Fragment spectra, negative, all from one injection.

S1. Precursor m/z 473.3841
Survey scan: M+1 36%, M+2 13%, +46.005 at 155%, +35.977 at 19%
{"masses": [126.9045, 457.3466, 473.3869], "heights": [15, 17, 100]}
Ion formula probably C27H53O6-. Another ion of the same compound would help confirm this. It comes off at 8.7 min.

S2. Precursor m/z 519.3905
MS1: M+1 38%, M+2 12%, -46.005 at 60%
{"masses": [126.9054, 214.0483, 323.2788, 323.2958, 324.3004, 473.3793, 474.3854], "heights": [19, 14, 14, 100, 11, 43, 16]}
Ion formula C28H55O8-; adduct and structure open. A better scan would help confirm this. It comes off at 8.7 min.

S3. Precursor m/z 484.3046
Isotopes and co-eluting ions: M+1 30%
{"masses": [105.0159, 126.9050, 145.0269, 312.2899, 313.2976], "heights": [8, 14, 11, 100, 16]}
Tentative formulas, best first: C22H47NO8P- (72% of fragment height). Assuming C22H47NO8P-: peaks explained: 312.2899 C19H38NO2-, 145.0269 C2H10O5P-. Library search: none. It comes off at 8.7 min.

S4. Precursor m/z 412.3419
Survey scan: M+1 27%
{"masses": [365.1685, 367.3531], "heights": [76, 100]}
Ion formula probably C24H46NO4-. A better scan would help confirm this. Much of the strong signal is not assigned to this ion. It comes off at 8.8 min.

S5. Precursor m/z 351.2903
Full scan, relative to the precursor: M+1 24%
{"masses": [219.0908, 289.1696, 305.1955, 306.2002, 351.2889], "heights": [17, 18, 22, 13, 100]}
Ion formula C22H39O3-; adduct and structure open. A better scan would help confirm this. It comes off at 8.8 min.

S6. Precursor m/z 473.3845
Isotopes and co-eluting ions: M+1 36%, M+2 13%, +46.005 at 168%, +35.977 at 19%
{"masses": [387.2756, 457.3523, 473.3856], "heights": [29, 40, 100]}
Ion formula probably C27H53O6-. A better scan would help confirm this. It comes off at 8.8 min.
Annotated peaks: 473.3856 = C27H53O6- (precursor); 457.3523 = C26H49O6-; 387.2756 = C21H39O6-

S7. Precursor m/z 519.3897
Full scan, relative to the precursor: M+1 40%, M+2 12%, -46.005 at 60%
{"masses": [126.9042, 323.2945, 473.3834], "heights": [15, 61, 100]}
Ion formula C28H55O8-; adduct and structure open. A better scan would help confirm this. It comes off at 8.8 min.
Annotated peaks: 473.3834 = C27H53O6-; 323.2945 = C21H39O2-

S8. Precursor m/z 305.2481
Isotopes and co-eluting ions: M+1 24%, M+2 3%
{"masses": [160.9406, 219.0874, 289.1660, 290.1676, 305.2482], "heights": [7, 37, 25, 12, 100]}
Ion formula probably C20H33O2-. A better scan would help confirm this. It comes off at 8.8 min.

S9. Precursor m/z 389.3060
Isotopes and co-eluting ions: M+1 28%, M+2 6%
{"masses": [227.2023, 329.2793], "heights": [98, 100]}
Ion formula probably C25H41O3-. A better scan would help confirm this. Much of the strong signal is not assigned to this ion. It comes off at 8.8 min.

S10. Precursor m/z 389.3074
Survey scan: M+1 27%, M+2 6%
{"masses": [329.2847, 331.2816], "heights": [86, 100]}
Ion formula probably C25H41O3-. Much of the strong signal is not assigned to this ion. It comes off at 8.9 min.

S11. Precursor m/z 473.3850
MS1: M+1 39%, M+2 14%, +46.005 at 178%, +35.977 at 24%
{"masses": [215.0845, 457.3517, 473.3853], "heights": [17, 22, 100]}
Ion formula probably C27H53O6-. A better scan would help confirm this. It comes off at 8.9 min.

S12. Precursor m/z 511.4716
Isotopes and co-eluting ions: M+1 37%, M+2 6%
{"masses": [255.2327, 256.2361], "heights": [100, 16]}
Ion formula C32H63O4-; adduct and structure open. It comes off at 8.9 min.
Annotated peaks: 255.2327 = C16H31O2-

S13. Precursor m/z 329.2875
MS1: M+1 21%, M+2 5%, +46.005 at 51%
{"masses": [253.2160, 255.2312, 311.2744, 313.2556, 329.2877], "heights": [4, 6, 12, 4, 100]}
Ion formula probably C20H41OS-. A better scan would help confirm this. It comes off at 8.9 min.

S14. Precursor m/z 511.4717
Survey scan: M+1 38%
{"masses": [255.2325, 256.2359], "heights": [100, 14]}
Ion formula C32H63O4-; adduct and structure open. It comes off at 9.0 min.
Annotated peaks: 255.2325 = C16H31O2-

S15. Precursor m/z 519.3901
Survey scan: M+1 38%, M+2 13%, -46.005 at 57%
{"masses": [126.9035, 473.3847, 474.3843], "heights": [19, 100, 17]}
Ion formula probably C28H55O8-. It comes off at 9.1 min.
Annotated peaks: 473.3847 = C27H53O6-

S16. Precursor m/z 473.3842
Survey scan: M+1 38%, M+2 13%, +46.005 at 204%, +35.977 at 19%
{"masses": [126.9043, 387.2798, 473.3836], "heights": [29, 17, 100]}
Ion formula probably C27H53O6-. Another ion of the same compound would help confirm this. It comes off at 9.1 min.

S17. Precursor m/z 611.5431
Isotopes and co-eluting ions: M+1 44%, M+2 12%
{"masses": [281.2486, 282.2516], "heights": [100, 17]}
Tentative formulas, best first: C41H71O3- (52% of fragment height). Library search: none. It comes off at 9.1 min.

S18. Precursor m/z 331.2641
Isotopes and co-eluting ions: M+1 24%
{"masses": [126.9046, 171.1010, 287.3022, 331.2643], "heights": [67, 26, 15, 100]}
Ion formula probably C22H35O2-. It comes off at 9.1 min.

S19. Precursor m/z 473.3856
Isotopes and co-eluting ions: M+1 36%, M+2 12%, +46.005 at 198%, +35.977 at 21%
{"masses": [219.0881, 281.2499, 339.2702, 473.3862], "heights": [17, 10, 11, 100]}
Ion formula probably C27H53O6-. Another ion of the same compound would help confirm this. It comes off at 9.1 min.
Annotated peaks: 473.3862 = C27H53O6- (precursor); 281.2499 = C18H33O2-; 219.0881 = C9H15O6-

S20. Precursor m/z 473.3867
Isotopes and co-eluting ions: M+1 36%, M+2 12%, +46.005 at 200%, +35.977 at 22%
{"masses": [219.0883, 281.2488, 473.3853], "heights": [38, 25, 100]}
Ion formula probably C27H53O6-. Another ion of the same compound would help confirm this. It comes off at 9.2 min.
Annotated peaks: 473.3853 = C27H53O6- (precursor); 281.2488 = C18H33O2-; 219.0883 = C9H15O6-

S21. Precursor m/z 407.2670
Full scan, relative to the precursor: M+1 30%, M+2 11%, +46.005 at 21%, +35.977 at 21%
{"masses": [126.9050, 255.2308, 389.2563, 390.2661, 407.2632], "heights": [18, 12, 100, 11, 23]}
Ion formula C20H39O8-; adduct and structure open. A better scan would help confirm this. It comes off at 9.2 min.
Annotated peaks: 407.2632 = C20H39O8- (precursor); 389.2563 = C20H37O7-

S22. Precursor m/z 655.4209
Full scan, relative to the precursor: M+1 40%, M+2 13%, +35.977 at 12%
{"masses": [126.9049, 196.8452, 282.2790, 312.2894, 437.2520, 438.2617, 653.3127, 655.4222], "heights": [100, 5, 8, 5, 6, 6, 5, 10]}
Ion formula C39H59O8-; adduct and structure open. A better scan would help confirm this. Much of the strong signal is not assigned to this ion. It comes off at 9.2 min.

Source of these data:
Species: Asparagopsis taxiformis
MS platform: Bruker timsTOF
Study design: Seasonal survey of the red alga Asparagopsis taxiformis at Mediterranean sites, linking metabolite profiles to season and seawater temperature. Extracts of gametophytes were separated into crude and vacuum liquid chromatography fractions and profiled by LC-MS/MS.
Sample: time: Summer; material: gametophyte thalli; sampling year: 2021; extract: crude extract; site: Shikmona
Title: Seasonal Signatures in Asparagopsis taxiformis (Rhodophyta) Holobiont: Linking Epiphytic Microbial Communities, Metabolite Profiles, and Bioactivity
